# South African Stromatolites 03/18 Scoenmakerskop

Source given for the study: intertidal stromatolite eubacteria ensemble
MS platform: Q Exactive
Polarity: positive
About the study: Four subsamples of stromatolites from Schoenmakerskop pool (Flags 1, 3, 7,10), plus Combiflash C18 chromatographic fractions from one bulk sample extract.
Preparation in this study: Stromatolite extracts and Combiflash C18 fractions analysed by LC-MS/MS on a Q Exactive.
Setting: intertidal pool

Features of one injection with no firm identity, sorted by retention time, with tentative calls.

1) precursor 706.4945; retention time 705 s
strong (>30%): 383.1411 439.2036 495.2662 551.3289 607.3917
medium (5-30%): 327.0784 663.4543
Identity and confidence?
Tentative formulas, best first: C46H64N3O3+ (100% of fragment height).

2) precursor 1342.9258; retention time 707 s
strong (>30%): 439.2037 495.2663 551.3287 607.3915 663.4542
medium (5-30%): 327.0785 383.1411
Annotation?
Tentative composition C84H130NO8P2+. This ion alone may not settle the call. Some main peaks are unassigned, so the spectrum may be mixed.

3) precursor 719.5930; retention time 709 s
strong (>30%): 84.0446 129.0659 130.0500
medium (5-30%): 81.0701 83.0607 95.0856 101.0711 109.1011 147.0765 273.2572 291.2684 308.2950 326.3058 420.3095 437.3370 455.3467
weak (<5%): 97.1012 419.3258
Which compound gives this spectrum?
Tentative composition C43H79N2O6+.
Candidates for C43H78N2O6 [M+H]+, with the chance of each: CCCCCCCCC=CCCCCCCCC(=O)OC(CCCCCCCC=CCCCCCCCC)CC(=O)NC(CCC(N)=O)C(=O)O (in silico): 11%; CCCCCCCCC=CCCCCCCCC(=O)OC(C=CCCCCCCCC)CCCCCCCCC(=O)NC(CCC(N)=O)C(=O)O (in silico): 3%; CCCCCCC=CCCCCCCCC(=O)OC(CCCC=CCCCCCCCC)CCCCCCCC(=O)NC(CCC(N)=O)C(=O)O (in silico): 3%; other: 83%
Assigned peaks: 455.3467 C25H47N2O5+; 437.3370 C25H45N2O4+; 420.3095 C25H42NO4+; 419.3258 C25H43N2O3+; 326.3058 C20H40NO2+; 308.2950 C20H38NO+; 291.2684 C20H35O+; 273.2572 C20H33+; 147.0765 C5H11N2O3+; 130.0500 C5H8NO3+; 129.0659 C5H9N2O2+; 109.1011 C8H13+; 101.0711 C4H9N2O+; 97.1012 C7H13+; 95.0856 C7H11+; 84.0446 C4H6NO+; 83.0607 C4H7N2+; 81.0701 C6H9+

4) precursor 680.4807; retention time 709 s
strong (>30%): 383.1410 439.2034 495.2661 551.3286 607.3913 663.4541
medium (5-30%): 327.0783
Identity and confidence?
Likely Tris(2,4-di-tert-butylphenyl)phosphate, CC(C)(C)c1ccc(OP(=O)(Oc2ccc(C(C)(C)C)cc2C(C)(C)C)Oc2ccc(C(C)(C)C)cc2C(C)(C)C)c(C(C)(C)C)c1 (C42H63O4P, [M+NH4]+).
Candidates for C42H63O4P [M+NH4]+, with the chance of each: Tris(2,4-di-tert-butylphenyl)phosphate, CC(C)(C)c1ccc(OP(=O)(Oc2ccc(C(C)(C)C)cc2C(C)(C)C)Oc2ccc(C(C)(C)C)cc2C(C)(C)C)c(C(C)(C)C)c1: 84%; other: 16%
Assigned peaks: 663.4541 C42H64O4P+ (loss of NH3); 607.3913 C38H56O4P+ (loss of C4H11N); 551.3286 C34H48O4P+ (loss of C8H19N); 495.2661 C30H40O4P+ (loss of C12H27N); 439.2034 C26H32O4P+; 383.1410 C22H24O4P+; 327.0783 C18H16O4P+

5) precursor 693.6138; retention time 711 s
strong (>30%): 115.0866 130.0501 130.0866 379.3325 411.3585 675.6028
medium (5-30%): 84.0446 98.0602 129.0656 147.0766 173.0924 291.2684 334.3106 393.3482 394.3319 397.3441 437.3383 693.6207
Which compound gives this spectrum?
C42H81N2O5+; most likely C42H80N2O5 as [M+H]+. No structure assigned. Class: Carboxylic acids and derivatives.
Candidates for C42H80N2O5 [M+H]+, with the chance of each: CCCCCCCCCCCCCCCC(CC(=O)NC(CCCN)C(=O)O)OC(=O)CCCCCCCCCC1CC1CCCCCC: 8%; CCCCCCCCC=CCCCCCCCC(=O)NCCCC(NC(=O)CC(O)CCCCCCCCCCCCCCC)C(=O)OC (in silico): 7%; CCCCCCCCC=CCCCCCCCC(=O)OC(CCCCCCCCCCCCCCCC)CC(=O)NC(CCCN)C(=O)O (in silico): 3%; other: 82%
Assigned peaks: 693.6207 C42H81N2O5+ (precursor); 675.6028 C42H79N2O4+ (loss of H2O); 437.3383 C25H45N2O4+; 411.3585 C24H47N2O3+; 397.3441 C23H45N2O3+; 394.3319 C24H44NO3+; 393.3482 C24H45N2O2+; 379.3325 C23H43N2O2+; 334.3106 C22H40NO+; 291.2684 C20H35O+; 173.0924 C7H13N2O3+; 147.0766 C5H11N2O3+; 130.0866 C6H12NO2+; 130.0501 C5H8NO3+; 129.0656 C5H9N2O2+; 115.0866 C5H11N2O+; 98.0602 C5H8NO+; 84.0446 C4H6NO+

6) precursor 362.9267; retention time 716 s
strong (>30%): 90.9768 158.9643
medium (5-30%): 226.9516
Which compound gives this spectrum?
Likely salt cluster ion: C5H5O10Na6+.

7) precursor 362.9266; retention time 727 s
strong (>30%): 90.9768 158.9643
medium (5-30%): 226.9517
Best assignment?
Likely salt cluster ion: C5H5O10Na6+.

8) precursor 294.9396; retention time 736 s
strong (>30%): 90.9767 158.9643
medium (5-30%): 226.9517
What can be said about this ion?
Likely inorganic or metal-containing ion.

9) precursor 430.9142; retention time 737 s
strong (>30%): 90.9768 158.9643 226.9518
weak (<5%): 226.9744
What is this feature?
Likely salt cluster ion: C6H6O12Na7+.

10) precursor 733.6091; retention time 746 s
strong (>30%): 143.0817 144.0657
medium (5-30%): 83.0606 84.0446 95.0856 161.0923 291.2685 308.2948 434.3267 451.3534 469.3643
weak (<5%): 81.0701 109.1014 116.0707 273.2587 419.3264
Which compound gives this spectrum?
Low-mass fragments fit 161.0923 C6H13N2O3+, 144.0657 C6H10NO3+, 143.0817 C6H11N2O2+, 95.0856 C7H11+, 84.0446 C4H6NO+, 83.0606 C4H7N2+. Commonly read as 84.0446 (glutamate or glutamine fragment), though other structures fit. Tentative formulas, best first: C44H81N2O6+ (100% of fragment height).

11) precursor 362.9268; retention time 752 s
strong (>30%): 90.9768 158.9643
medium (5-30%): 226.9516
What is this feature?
Likely inorganic or metal-containing ion.

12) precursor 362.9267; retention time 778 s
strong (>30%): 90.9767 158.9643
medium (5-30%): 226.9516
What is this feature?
Likely inorganic or metal-containing ion.

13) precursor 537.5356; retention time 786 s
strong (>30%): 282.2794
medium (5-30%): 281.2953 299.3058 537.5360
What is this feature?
Likely N-[2-(hexadecanoylamino)ethyl]hexadecanamide, CCCCCCCCCCCCCCCC(=O)NCCNC(=O)CCCCCCCCCCCCCCC or a close isomer (C34H68N2O2, [M+H]+).
Candidates for C34H68N2O2 [M+H]+, with the chance of each: N-[2-(hexadecanoylamino)ethyl]hexadecanamide, CCCCCCCCCCCCCCCC(=O)NCCNC(=O)CCCCCCCCCCCCCCC: 73%; 2-hexyl-N-[2-(2-hexyldecanoylamino)ethyl]decanamide, CCCCCCCCC(CCCCCC)C(=O)NCCNC(=O)C(CCCCCC)CCCCCCCC: 4%; other: 23%
Assigned peaks: 537.5360 C34H69N2O2+ (precursor); 299.3058 C18H39N2O+; 282.2794 C18H36NO+; 281.2953 C18H37N2+

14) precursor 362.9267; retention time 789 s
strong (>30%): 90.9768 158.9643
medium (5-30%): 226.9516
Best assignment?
Likely salt cluster ion: C5H5O10Na6+.

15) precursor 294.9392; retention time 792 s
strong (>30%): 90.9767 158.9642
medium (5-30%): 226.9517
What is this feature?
Likely inorganic or metal-containing ion.

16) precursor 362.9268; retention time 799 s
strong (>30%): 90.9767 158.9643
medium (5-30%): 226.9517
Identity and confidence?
Likely inorganic or metal-containing ion.

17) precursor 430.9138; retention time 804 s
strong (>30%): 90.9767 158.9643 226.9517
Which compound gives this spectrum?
Likely salt cluster ion: C6H6O12Na7+.

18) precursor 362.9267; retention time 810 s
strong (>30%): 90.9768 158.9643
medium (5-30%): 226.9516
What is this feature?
Likely inorganic or metal-containing ion.

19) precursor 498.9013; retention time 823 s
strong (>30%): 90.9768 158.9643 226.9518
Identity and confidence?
Likely salt cluster ion: C7H3O10F6Na6+.

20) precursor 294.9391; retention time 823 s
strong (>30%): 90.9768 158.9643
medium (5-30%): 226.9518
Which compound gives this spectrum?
Likely inorganic or metal-containing ion.

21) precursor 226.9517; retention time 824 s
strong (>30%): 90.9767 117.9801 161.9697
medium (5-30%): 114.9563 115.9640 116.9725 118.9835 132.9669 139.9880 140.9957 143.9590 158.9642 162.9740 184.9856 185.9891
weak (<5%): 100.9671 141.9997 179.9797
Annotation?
Likely inorganic or metal-containing ion.

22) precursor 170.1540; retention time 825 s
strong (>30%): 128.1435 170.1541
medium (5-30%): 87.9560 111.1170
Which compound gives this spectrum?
C10H20NO+; most likely C10H19NO as [M+H]+. No structure assigned.
Candidates for C10H19NO [M+H]+, with the chance of each: N-oct-7-enylacetamide, C=CCCCCCCNC(C)=O: 30%; other: 70%
Assigned peaks: 170.1541 C10H20NO+ (precursor); 128.1435 C8H18N+ (loss of C2H2O); 111.1170 C8H15+ (loss of C2H5NO)

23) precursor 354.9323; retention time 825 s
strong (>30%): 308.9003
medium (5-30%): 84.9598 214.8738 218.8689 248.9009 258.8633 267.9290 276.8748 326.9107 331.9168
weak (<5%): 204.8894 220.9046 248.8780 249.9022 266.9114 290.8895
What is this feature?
Likely inorganic or metal-containing ion.

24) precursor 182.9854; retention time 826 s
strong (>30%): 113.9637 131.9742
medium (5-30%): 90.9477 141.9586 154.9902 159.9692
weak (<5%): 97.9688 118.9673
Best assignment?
Likely inorganic or metal-containing ion.

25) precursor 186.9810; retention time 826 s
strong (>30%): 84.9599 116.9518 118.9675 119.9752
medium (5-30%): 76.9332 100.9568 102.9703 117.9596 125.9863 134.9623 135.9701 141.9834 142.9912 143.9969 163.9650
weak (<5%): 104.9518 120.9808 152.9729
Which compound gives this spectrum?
Likely inorganic or metal-containing ion.
